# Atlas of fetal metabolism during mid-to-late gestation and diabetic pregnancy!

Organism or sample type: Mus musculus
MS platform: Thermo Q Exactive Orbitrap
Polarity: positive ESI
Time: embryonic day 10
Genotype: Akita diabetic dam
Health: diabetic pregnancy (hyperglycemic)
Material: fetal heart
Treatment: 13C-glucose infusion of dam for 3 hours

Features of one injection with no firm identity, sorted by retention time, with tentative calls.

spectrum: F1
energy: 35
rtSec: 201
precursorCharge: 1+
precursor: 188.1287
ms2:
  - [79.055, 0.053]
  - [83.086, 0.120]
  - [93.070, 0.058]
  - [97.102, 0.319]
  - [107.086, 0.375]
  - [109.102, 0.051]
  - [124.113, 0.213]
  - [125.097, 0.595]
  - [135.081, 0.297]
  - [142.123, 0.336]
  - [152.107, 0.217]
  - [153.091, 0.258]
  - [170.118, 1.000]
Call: [M+H]+ of C9H17NO3; best candidate, uncertain: 9-amino-9-oxononanoic acid, NC(=O)CCCCCCCC(=O)O. (p = 0.53).
Peak assignments: 170.118 = C9H16NO2+ (H2O lost) | 153.091 = C9H13O2+ (H2O + NH3 lost) | 152.107 = C9H14NO+ (2 H2O lost) | 142.123 = C8H16NO+ (CH2O2 lost) | 135.081 = C9H11O+ (2 H2O + NH3 lost) | 125.097 = C8H13O+ (CH5NO2 lost) | 124.113 = C8H14N+ (CH2O2 + H2O lost) | 109.102 = C8H13+ (CH5NO3 lost) | 107.086 = C8H11+ (CH7NO3 lost) | 97.102 = C7H13+ (C2H5NO3 lost) | 93.070 = C7H9+ (C2H9NO3 lost) | 83.086 = C6H11+ (C3H7NO3 lost) | 79.055 = C6H7+ (C3H11NO3 lost)
Ranked candidates for C9H17NO3 [M+H]+: 9-amino-9-oxononanoic acid, NC(=O)CCCCCCCC(=O)O, p=53% | 8-amino-7-oxononanoic acid, CC(N)C(=O)CCCCCC(=O)O, p=7% | 8-amino-2-methyl-8-oxooctanoic acid, CC(CCCCCC(N)=O)C(=O)O, p=5% | not listed, p=35%

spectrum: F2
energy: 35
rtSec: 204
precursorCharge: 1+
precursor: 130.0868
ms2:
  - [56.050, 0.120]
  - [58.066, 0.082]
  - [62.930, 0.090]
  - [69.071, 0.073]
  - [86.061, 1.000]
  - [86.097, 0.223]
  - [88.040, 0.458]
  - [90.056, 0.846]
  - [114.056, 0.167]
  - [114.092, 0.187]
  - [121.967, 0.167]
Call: Best ion formula, uncertain: C6H12NO2+. (p = 0.89).
Peak assignments: 114.056 = C5H8NO2+ (CH4 lost) | 90.056 = C3H8NO2+ (C3H4 lost) | 88.040 = C3H6NO2+ (C3H6 lost) | 86.097 = C5H12N+ (CO2 lost) | 86.061 = C4H8NO+ (C2H4O lost) | 69.071 = C5H9+ (CH3NO2 lost) | 58.066 = C3H8N+ (C3H4O2 lost) | 56.050 = C3H6N+ (C3H6O2 lost)

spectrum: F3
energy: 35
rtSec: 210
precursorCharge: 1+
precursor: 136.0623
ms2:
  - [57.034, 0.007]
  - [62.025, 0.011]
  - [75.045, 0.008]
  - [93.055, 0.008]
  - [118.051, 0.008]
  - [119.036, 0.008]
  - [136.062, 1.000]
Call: The ion is C5H6N5+.
